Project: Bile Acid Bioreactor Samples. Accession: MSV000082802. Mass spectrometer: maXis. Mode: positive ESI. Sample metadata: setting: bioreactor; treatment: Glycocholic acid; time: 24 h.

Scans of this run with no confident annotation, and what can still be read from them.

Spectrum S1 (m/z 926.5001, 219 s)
strong (>30%): 682.3902 926.4980 [precursor]
medium (5-30%): 197.1283 [C10H17N2O2+] 245.1105 294.1833 355.1665 373.1661 455.2603 486.2732 554.3353 555.3353 655.3990 683.4001 827.4362
Annotation: C45H68N9O12+; most likely C45H67N9O12 as [M+H]+. No structure assigned. This scan alone may not settle the call.

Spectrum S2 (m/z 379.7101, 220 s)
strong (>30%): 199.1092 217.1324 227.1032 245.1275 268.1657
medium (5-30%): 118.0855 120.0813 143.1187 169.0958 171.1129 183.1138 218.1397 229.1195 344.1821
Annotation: Low-mass fragments fit 118.0855 C5H12NO2+.

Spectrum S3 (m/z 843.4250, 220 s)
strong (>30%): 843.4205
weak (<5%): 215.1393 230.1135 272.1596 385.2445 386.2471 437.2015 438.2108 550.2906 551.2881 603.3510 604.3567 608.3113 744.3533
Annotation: C38H60N8NaO12+; most likely C38H60N8O12 as [M+Na]+. No structure assigned. Another ion of the same compound would help confirm this.

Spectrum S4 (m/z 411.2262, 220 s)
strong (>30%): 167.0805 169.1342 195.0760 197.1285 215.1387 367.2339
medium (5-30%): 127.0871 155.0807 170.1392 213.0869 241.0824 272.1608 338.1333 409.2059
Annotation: Mass differences fit CO2 to 367.2339.

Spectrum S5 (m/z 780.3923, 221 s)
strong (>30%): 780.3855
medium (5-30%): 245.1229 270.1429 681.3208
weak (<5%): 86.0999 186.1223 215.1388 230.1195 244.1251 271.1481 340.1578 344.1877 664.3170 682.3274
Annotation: C37H55N7NaO10+; most likely C37H55N7O10 as [M+Na]+. No structure assigned. Another ion of the same compound would help confirm this.

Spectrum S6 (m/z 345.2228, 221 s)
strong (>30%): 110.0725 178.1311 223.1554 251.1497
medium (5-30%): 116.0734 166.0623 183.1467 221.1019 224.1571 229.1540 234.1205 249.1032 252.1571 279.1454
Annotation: Probably not a sample metabolite as such: magnesium adduct ion, MgC13H34N2O5Na+.

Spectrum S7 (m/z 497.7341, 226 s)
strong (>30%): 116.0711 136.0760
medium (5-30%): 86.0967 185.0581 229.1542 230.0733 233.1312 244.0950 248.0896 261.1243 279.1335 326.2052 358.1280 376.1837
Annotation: Low-mass fragments fit 116.0711 C5H10NO2+, 86.0967 C5H12N+.

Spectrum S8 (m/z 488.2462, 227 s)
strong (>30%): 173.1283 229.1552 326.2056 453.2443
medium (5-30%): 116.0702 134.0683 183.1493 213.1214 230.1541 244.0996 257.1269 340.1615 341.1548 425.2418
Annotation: Low-mass fragments fit 116.0702 C5H10NO2+.

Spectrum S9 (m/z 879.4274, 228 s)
strong (>30%): 261.1241 376.1842 391.1646 504.2491
medium (5-30%): 213.1264 [C15H17O+] 215.1352 229.1564 230.1129 233.1312 [C18H17+] 244.0933 262.1239 390.1740 392.1663 765.3696
Annotation: C43H59N8O12+; most likely C43H58N8O12 as [M+H]+. No structure assigned.

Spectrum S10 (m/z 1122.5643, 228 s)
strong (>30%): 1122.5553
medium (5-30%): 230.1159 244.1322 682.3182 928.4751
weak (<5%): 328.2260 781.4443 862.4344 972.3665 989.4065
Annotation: C55H77N11NaO13+; most likely C55H77N11O13 as [M+Na]+. No structure assigned. Likely class: Carboxylic acids and derivatives. Another ion of the same compound would help confirm this.

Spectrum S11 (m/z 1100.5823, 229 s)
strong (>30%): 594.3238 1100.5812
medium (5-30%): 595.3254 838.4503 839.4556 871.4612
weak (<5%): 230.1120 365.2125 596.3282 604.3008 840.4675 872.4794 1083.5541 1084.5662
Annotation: The ion is C55H78N11O13+. This scan alone may not settle the call.

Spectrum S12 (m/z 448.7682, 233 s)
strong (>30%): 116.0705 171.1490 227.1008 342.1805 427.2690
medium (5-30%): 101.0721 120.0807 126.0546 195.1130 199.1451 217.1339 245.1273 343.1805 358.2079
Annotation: Low-mass fragments fit 116.0705 C5H10NO2+, 101.0721 C4H9N2O+.

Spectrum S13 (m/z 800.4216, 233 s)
strong (>30%): 344.1814
medium (5-30%): 195.1116 [C10H15N2O2+] 213.1217 215.1390 [C10H19N2O3+] 217.1350 [C13H17N2O+] 226.1173 [C10H16N3O3+] 227.1015 243.1341 245.1252 [C9H17N4O4+] 310.1805 345.1859 391.2010 588.3074 589.3034
Annotation: C39H58N7O11+; most likely C39H57N7O11 as [M+H]+. No structure assigned.

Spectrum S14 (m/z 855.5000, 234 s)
strong (>30%): 360.1920
medium (5-30%): 213.1217 215.1460 229.1522 230.1058 [C11H12N5O+] 263.1383 341.1821 342.1860 361.1929 397.2440 398.2533 496.3093 497.3187 855.4949 [precursor]
Annotation: Tentative composition C43H67N8O10+.
Chance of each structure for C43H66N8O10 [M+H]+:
CC(C)C(NC(=O)C(NC(=O)C1CCCN1C(=O)C(N)C(C)O)C(C)C)C(=O)NC(C(=O)N1CCCC1C(=O)N1CCCC1C(=O)NC(Cc1ccccc1)C(=O)O)C(C)C: 0.21
none of these: 0.79

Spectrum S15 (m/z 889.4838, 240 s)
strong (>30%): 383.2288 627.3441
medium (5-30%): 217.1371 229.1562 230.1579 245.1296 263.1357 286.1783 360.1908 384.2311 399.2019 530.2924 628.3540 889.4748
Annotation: [M+H]+ of C46H64N8O10; a weak lead is CCC(C)C(NC(=O)C1CCCN1C(=O)CNC(=O)C1CCCN1C(=O)C(Cc1ccccc1)NC(=O)C1CCCN1C(=O)C(Cc1ccc(O)cc1)NC(=O)C(N)C(C)C)C(=O)O or something close to it. Likely class: Carboxylic acids and derivatives.
Chance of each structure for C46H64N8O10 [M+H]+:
CCC(C)C(NC(=O)C1CCCN1C(=O)CNC(=O)C1CCCN1C(=O)C(Cc1ccccc1)NC(=O)C1CCCN1C(=O)C(Cc1ccc(O)cc1)NC(=O)C(N)C(C)C)C(=O)O: 0.38
none of these: 0.62

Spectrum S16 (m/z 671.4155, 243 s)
strong (>30%): 376.2226 473.2751 474.2794
medium (5-30%): 120.0812 [C8H10N+] 171.1487 [C9H19N2O+] 195.1140 [C10H15N2O2+] 199.1442 [C10H19N2O2+] 217.1342 [C13H17N2O+] 245.1302 263.1380 [C14H19N2O3+] 279.1711 342.1868 [C24H24NO+] 360.1900 377.2246
Annotation: [M+H]+ of C35H54N6O7; a weak lead is CC(C)CC(NC(=O)C(Cc1ccccc1)NC(=O)C1CCCN1C(=O)C1CCCN1C(=O)C(NC(=O)C(N)C(C)C)C(C)C)C(=O)O or something close to it.
Chance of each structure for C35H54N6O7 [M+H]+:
CC(C)CC(NC(=O)C(Cc1ccccc1)NC(=O)C1CCCN1C(=O)C1CCCN1C(=O)C(NC(=O)C(N)C(C)C)C(C)C)C(=O)O: 0.58
CCC(C)C(NC(=O)C(Cc1ccccc1)NC(=O)C1CCCN1C(=O)C1CCCN1C(=O)C(NC(=O)C(N)C(C)C)C(C)C)C(=O)O (in silico): 0.05
none of these: 0.37

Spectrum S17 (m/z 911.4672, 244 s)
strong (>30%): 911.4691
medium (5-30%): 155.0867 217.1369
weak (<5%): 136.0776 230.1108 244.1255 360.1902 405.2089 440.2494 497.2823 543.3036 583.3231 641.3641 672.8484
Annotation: [M+Na]+ of C46H64N8O10; a weak lead is CCC(C)C(NC(=O)C1CCCN1C(=O)CNC(=O)C1CCCN1C(=O)C(Cc1ccccc1)NC(=O)C1CCCN1C(=O)C(Cc1ccc(O)cc1)NC(=O)C(N)C(C)C)C(=O)O or something close to it. Likely class: Carboxylic acids and derivatives. Another ion of the same compound would help confirm this.

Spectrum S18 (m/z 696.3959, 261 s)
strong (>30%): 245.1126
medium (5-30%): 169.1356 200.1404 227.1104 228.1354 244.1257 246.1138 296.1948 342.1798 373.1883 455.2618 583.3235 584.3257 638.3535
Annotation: Unassigned.

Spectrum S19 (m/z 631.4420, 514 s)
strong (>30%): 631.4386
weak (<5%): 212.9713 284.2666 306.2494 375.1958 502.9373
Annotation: Tentative composition C32H64NaO10+. Another ion of the same compound would help confirm this.

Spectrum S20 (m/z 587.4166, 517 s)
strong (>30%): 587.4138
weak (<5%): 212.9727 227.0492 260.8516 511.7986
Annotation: The ion is C30H60NaO9+. Another ion of the same compound would help confirm this.

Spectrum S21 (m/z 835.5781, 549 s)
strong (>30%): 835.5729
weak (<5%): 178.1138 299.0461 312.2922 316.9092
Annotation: Tentative composition C42H84NaO14+. Another ion of the same compound would help confirm this.

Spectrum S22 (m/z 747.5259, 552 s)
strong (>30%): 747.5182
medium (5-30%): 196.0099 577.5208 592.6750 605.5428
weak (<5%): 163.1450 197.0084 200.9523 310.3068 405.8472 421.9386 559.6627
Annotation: Tentative composition C38H76NaO12+. This scan alone may not settle the call.

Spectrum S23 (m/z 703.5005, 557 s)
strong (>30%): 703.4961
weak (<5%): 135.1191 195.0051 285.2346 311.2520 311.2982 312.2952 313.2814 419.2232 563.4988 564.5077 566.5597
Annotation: The ion is C36H72NaO11+. Another ion of the same compound would help confirm this.

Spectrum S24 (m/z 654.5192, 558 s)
strong (>30%): 311.2938 [C20H39O2+]
medium (5-30%): 312.3055
weak (<5%): 171.0163 177.1107 192.1410 212.0439 232.9991 312.3622 [C21H46N+] 356.3280
Annotation: [M+NH4]+ of C34H68O10; a weak lead is CCCCCCCCCCCCCCCCCC(=O)OCCOCCOCCOCCOCCOCCOCCOCCO or something close to it.
Chance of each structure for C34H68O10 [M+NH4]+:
CCCCCCCCCCCCCCCCCC(=O)OCCOCCOCCOCCOCCOCCOCCOCCO: 0.55
none of these: 0.45

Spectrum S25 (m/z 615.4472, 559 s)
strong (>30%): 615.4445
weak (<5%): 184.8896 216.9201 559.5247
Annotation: The ion is C32H64NaO9+. Another ion of the same compound would help confirm this.

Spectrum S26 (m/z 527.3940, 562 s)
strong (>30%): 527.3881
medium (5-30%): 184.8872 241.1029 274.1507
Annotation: The ion is C28H56NaO7+. Another ion of the same compound would help confirm this.

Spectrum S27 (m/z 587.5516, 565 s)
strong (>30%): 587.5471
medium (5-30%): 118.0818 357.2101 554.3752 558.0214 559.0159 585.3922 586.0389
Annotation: Tentative composition C36H72N2NaO2+. Another ion of the same compound would help confirm this.

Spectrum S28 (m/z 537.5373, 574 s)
strong (>30%): 282.2760 [C18H36NO+]
medium (5-30%): 281.2945 [C18H37N2+] 283.2779 299.3024 [C18H39N2O+]
weak (<5%): 201.1633 [C15H21+] 284.2842 300.3073 332.2090 436.0269
Annotation: [M+H]+ of C34H68N2O2; a weak lead is N-[2-(hexadecanoylamino)ethyl]hexadecanamide, CCCCCCCCCCCCCCCC(=O)NCCNC(=O)CCCCCCCCCCCCCCC or something close to it.
Chance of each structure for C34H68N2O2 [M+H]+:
N-[2-(hexadecanoylamino)ethyl]hexadecanamide, CCCCCCCCCCCCCCCC(=O)NCCNC(=O)CCCCCCCCCCCCCCC: 0.68
none of these: 0.32

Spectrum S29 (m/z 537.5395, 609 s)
strong (>30%): 282.2799 [C18H36NO+]
medium (5-30%): 281.2966 [C18H37N2+] 283.2828 284.2813 299.3054 [C18H39N2O+]
weak (<5%): 253.0475 300.3156 309.1158 336.8033 365.1657 381.8065
Annotation: [M+H]+ of C34H68N2O2; a weak lead is N-[2-(hexadecanoylamino)ethyl]hexadecanamide, CCCCCCCCCCCCCCCC(=O)NCCNC(=O)CCCCCCCCCCCCCCC or something close to it.
Chance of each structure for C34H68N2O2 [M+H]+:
N-[2-(hexadecanoylamino)ethyl]hexadecanamide, CCCCCCCCCCCCCCCC(=O)NCCNC(=O)CCCCCCCCCCCCCCC: 0.64
none of these: 0.36
